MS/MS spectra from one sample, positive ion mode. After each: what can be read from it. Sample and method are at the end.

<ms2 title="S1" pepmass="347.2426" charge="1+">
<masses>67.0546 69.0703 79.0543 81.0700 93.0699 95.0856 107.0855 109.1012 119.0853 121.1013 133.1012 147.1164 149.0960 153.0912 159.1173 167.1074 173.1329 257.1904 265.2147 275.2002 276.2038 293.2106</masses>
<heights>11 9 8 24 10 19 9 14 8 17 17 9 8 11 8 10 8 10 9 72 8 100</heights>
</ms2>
Likely formula C18H34O6 ([M+H]+, ion C18H35O6+). Likely class: Fatty Acyls. (p = 1.00). Retention time: 256 s.
Ranked candidates for C18H34O6 [M+H]+: 30% Phloionic acid, O=C(O)CCCCCCCC(O)C(O)CCCCCCCC(=O)O; 70% none of these
Annotated peaks: 293.2106 C18H29O3+ (loss of 3 H2O); 275.2002 C18H27O2+ (loss of H8O4); 257.1904 C18H25O+ (loss of H10O5); 173.1329 C13H17+ (loss of C5H18O6); 167.1074 C10H15O2+ (loss of C8H20O4); 159.1173 C12H15+ (loss of C6H20O6); 153.0912 C9H13O2+ (loss of C9H22O4); 149.0960 C10H13O+ (loss of C8H22O5); 147.1164 C11H15+; 133.1012 C10H13+; 121.1013 C9H13+; 119.0853 C9H11+; 109.1012 C8H13+; 107.0855 C8H11+; 95.0856 C7H11+; 93.0699 C7H9+; 81.0700 C6H9+; 79.0543 C6H7+; 69.0703 C5H9+; 67.0546 C5H7+

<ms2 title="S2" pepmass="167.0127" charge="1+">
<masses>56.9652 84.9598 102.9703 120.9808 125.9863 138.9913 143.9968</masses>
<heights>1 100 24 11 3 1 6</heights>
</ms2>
Likely calcium adduct ion: CaC5H7N2O2+. (p = 0.89). Retention time: 256 s.

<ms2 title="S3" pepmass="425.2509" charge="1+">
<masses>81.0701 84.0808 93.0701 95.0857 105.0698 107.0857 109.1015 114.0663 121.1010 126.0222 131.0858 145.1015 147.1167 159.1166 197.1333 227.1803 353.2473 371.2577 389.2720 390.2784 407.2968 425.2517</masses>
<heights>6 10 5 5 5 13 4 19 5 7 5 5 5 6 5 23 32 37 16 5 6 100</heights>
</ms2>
Small ions: 159.1166 C12H15+, 147.1167 C11H15+, 145.1015 C11H13+, 131.0858 C10H11+, 121.1010 C9H13+, 109.1015 C8H13+, 107.0857 C8H11+, 105.0698 C8H9+, 95.0857 C7H11+, 93.0701 C7H9+, 84.0808 C5H10N+, 81.0701 C6H9+. Commonly read as 84.0808 (lysine or pipecolate immonium), though other structures fit. Retention time: 250 s.

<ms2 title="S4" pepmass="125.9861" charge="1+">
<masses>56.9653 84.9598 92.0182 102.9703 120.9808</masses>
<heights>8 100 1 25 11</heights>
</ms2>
Likely calcium adduct ion: CaC3H4NO2+. (p = 0.65). Retention time: 255 s.

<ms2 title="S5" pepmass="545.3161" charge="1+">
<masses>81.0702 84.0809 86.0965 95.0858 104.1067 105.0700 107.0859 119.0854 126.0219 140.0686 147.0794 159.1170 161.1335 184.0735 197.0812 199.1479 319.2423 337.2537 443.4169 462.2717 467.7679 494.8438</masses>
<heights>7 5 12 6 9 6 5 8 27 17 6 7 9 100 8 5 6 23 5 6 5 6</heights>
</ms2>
Small ions: 159.1170 C12H15+, 119.0854 C9H11+, 107.0859 C8H11+, 105.0700 C8H9+, 104.1067 C5H14NO+, 95.0858 C7H11+, 86.0965 C5H12N+, 84.0809 C5H10N+, 81.0702 C6H9+. Retention time: 253 s.

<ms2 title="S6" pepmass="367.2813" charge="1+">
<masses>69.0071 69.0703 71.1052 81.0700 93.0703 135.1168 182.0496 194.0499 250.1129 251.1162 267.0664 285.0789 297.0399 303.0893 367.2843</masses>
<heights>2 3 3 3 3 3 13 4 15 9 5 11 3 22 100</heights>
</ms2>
Small ions: 135.1168 C10H15+, 93.0703 C7H9+, 81.0700 C6H9+, 69.0703 C5H9+. Retention time: 263 s.

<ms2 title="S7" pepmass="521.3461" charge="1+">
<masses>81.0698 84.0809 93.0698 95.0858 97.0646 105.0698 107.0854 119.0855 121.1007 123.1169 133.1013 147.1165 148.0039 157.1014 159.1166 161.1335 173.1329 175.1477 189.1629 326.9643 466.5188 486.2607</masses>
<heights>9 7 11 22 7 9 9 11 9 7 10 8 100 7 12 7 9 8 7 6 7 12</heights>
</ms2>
Tentative composition C30H49O7+. Some main peaks are unassigned, so the spectrum may be mixed. Retention time: 257 s.

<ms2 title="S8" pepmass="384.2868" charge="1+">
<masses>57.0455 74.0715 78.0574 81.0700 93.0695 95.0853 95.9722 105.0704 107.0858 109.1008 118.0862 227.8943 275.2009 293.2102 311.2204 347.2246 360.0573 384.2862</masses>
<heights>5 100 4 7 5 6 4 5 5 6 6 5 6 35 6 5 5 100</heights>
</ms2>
Tentative composition C20H38N3O4+. (p = 0.76). Retention time: 256 s.
Annotated peaks: 384.2862 C20H38N3O4+ precursor; 293.2102 C18H29O3+ (loss of C2H9N3O); 275.2009 C18H27O2+ (loss of C2H11N3O2); 118.0862 C5H12NO2+; 109.1008 C8H13+; 107.0858 C8H11+; 105.0704 C8H9+; 95.0853 C7H11+; 93.0695 C7H9+; 81.0700 C6H9+; 57.0455 C2H5N2+

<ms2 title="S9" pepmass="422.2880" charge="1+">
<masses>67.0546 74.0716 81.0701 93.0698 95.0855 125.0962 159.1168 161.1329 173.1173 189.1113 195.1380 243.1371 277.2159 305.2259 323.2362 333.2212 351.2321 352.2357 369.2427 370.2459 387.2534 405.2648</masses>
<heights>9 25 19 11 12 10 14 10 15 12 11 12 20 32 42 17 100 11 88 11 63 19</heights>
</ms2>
Tentatively 3a-7,12-diketo-cholanic-acid, CC(CCC(=O)O)C1CCC2C3C(=O)CC4CC(O)CCC4(C)C3CC(=O)C12C or a related isomer (C24H36O5, [M+NH4]+). Likely class: Steroids and steroid derivatives. (p = 0.62). Retention time: 261 s.
Ranked candidates for C24H36O5 [M+NH4]+: 32% 3a-7,12-diketo-cholanic-acid, CC(CCC(=O)O)C1CCC2C3C(=O)CC4CC(O)CCC4(C)C3CC(=O)C12C; 5% 3alpha-Hydroxy-1,7-dioxo-5beta-cholan-24-oic Acid, CC(CCC(=O)O)C1CCC2C3C(=O)CC4CC(O)CC(=O)C4(C)C3CCC12C; 3% CC(CCC(=O)O)C1CCC2C3CC(=O)C4CC(=O)CCC4(C)C3CC(O)C12C; 60% none of these
Annotated peaks: 405.2648 C24H37O5+ (loss of NH3); 387.2534 C24H35O4+ (loss of H2O + NH3); 369.2427 C24H33O3+ (loss of 2 H2O + NH3); 351.2321 C24H31O2+ (loss of H9NO3); 333.2212 C24H29O+ (loss of H11NO4); 323.2362 C23H31O+ (loss of CH9NO4); 305.2259 C23H29+ (loss of CH11NO5); 277.2159 C18H29O2+ (loss of C6H11NO3); 195.1380 C12H19O2+; 189.1113 C9H17O4+; 173.1173 C9H17O3+; 161.1329 C12H17+; 159.1168 C12H15+; 125.0962 C8H13O+; 95.0855 C7H11+; 93.0698 C7H9+; 81.0701 C6H9+; 67.0546 C5H7+

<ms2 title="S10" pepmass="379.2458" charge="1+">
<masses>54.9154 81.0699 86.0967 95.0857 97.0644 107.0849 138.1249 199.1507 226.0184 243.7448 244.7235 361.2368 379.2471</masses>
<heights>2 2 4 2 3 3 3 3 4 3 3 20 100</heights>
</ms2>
Neutral losses: H2O to 361.2368. Small ions: 107.0849 C8H11+, 95.0857 C7H11+, 86.0967 C5H12N+, 81.0699 C6H9+. Commonly read as 86.0967 (leucine or isoleucine immonium), though other structures fit. Retention time: 253 s.

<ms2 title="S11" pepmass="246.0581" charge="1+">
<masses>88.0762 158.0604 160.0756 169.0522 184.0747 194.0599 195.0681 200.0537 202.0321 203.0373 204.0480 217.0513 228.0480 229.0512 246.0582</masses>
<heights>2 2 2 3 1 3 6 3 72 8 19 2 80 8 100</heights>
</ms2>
Likely formula C13H11NO2S ([M+H]+, ion C13H12NO2S+). (p = 0.86). Retention time: 250 s.
Annotated peaks: 246.0582 C13H12NO2S+ precursor; 228.0480 C13H10NOS+ (loss of H2O); 204.0480 C11H10NOS+ (loss of C2H2O); 202.0321 C11H8NOS+ (loss of C2H4O)

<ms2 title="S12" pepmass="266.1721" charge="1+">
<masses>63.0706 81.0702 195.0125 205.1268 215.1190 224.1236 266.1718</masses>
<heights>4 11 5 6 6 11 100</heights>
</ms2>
Tentative composition C19H22N+. The selected precursor is its M+2 isotope peak. Retention time: 259 s.

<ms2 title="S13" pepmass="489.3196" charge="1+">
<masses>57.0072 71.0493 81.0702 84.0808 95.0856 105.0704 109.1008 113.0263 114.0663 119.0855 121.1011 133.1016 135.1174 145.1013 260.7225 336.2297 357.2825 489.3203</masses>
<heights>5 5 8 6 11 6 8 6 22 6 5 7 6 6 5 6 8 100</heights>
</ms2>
Small ions: 145.1013 C11H13+, 135.1174 C10H15+, 133.1016 C10H13+, 121.1011 C9H13+, 119.0855 C9H11+, 109.1008 C8H13+, 105.0704 C8H9+, 95.0856 C7H11+, 84.0808 C5H10N+, 81.0702 C6H9+, 71.0493 C4H7O+. Commonly read as 84.0808 (lysine or pipecolate immonium), though other structures fit. Retention time: 257 s.

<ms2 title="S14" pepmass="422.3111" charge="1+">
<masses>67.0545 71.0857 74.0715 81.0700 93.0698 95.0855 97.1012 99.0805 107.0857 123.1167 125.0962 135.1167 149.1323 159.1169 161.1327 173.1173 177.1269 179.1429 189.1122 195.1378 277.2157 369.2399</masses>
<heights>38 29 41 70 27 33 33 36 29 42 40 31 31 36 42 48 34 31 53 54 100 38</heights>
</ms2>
Likely the lipid MG 18:1;O3 (C21H40O7, [M+NH4]+). (p = 0.82). Retention time: 258 s.
Annotated peaks: 277.2157 C18H29O2+ (loss of C3H15NO5); 195.1378 C12H19O2+; 189.1122 C9H17O4+; 179.1429 C12H19O+; 177.1269 C12H17O+; 173.1173 C9H17O3+; 161.1327 C12H17+; 159.1169 C12H15+; 149.1323 C11H17+; 135.1167 C10H15+; 125.0962 C8H13O+; 123.1167 C9H15+; 107.0857 C8H11+; 99.0805 C6H11O+; 97.1012 C7H13+; 95.0855 C7H11+; 93.0698 C7H9+; 81.0700 C6H9+; 71.0857 C5H11+; 67.0545 C5H7+

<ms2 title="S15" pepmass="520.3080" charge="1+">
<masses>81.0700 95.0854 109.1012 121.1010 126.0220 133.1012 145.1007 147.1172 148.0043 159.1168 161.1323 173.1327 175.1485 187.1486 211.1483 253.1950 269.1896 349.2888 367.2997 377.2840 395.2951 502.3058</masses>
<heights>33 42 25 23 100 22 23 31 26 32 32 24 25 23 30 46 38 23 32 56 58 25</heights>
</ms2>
Tentative composition C27H47NNaO5S+. This scan alone may not settle the call. (p = 0.70). Retention time: 262 s.
Annotated peaks: 395.2951 C22H44NaO2S+ (loss of C5H3NO3); 377.2840 C22H42NaOS+ (loss of C5H5NO4); 187.1486 C14H19+; 175.1485 C13H19+; 173.1327 C13H17+; 161.1323 C12H17+; 159.1168 C12H15+; 148.0043 C2H7NNaO3S+; 147.1172 C11H15+; 145.1007 C11H13+; 133.1012 C10H13+; 126.0220 C2H8NO3S+; 121.1010 C9H13+; 109.1012 C8H13+; 95.0854 C7H11+; 81.0700 C6H9+

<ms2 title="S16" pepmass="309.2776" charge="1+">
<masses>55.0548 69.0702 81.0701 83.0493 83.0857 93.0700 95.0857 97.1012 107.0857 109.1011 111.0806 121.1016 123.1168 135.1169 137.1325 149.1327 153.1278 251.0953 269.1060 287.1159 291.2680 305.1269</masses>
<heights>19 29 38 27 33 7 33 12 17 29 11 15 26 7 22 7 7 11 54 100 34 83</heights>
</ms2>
Likely formula C20H36O2 ([M+H]+, ion C20H37O2+). (p = 0.77). Retention time: 263 s.
Annotated peaks: 291.2680 C20H35O+ (loss of H2O); 153.1278 C10H17O+ (loss of C10H20O); 149.1327 C11H17+ (loss of C9H20O2); 137.1325 C10H17+ (loss of C10H20O2); 135.1169 C10H15+ (loss of C10H22O2); 123.1168 C9H15+ (loss of C11H22O2); 121.1016 C9H13+ (loss of C11H24O2); 111.0806 C7H11O+ (loss of C13H26O); 109.1011 C8H13+; 107.0857 C8H11+; 97.1012 C7H13+; 95.0857 C7H11+; 93.0700 C7H9+; 83.0857 C6H11+; 83.0493 C5H7O+; 81.0701 C6H9+; 69.0702 C5H9+; 55.0548 C4H7+

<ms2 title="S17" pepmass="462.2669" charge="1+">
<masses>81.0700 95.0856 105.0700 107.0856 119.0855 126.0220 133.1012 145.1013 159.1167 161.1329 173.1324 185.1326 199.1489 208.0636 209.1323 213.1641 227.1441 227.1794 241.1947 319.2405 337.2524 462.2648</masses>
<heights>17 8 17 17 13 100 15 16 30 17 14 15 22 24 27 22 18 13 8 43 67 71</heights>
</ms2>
Tentative composition C26H40NO4S+. (p = 0.64). Retention time: 251 s.
Annotated peaks: 462.2648 C26H40NO4S+ precursor; 337.2524 C24H33O+ (loss of C2H7NO3S); 319.2405 C24H31+ (loss of C2H9NO4S); 241.1947 C18H25+; 227.1794 C17H23+; 227.1441 C16H19O+; 213.1641 C16H21+; 209.1323 C16H17+; 208.0636 C7H14NO4S+; 199.1489 C15H19+; 185.1326 C14H17+; 173.1324 C13H17+; 161.1329 C12H17+; 159.1167 C12H15+; 145.1013 C11H13+; 133.1012 C10H13+; 126.0220 C2H8NO3S+; 119.0855 C9H11+; 107.0856 C8H11+; 105.0700 C8H9+; 95.0856 C7H11+; 81.0700 C6H9+

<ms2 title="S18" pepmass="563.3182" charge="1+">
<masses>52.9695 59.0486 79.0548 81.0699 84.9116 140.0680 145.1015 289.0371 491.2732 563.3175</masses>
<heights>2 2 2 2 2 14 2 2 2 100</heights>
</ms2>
Tentative composition C29H48NaO9+. Another ion of the same compound would help confirm this. Retention time: 262 s.

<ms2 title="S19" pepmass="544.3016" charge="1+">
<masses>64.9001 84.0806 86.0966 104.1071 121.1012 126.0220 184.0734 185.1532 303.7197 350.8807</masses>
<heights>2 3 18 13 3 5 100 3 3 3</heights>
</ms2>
Candidate ion formulas, none certain: C29H42N3O7+, score 0.09. Small ions: 104.1071 C5H14NO+, 86.0966 C5H12N+. Retention time: 250 s.

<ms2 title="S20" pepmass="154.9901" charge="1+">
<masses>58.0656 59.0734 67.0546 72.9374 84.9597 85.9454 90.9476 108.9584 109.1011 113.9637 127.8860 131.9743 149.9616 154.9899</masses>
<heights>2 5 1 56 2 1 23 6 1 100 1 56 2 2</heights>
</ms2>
Reads as inorganic or metal-containing ion. (p = 0.80). Retention time: 257 s.

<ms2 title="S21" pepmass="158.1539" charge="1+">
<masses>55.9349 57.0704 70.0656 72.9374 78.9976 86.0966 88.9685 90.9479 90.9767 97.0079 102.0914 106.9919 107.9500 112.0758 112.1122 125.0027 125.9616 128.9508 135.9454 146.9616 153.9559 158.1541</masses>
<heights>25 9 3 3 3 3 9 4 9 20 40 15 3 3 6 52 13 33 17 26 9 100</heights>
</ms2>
Likely formula C9H19NO ([M+H]+, ion C9H20NO+). Some main peaks are unassigned, so the spectrum may be mixed. Retention time: 264 s.

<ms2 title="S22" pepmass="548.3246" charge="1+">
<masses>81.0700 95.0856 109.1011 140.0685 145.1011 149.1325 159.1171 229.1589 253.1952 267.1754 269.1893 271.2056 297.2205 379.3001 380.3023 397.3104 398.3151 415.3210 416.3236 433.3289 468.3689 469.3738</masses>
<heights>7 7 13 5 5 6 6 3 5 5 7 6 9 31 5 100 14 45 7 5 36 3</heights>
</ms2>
Tentative composition C27H50NO8S+. Retention time: 260 s.
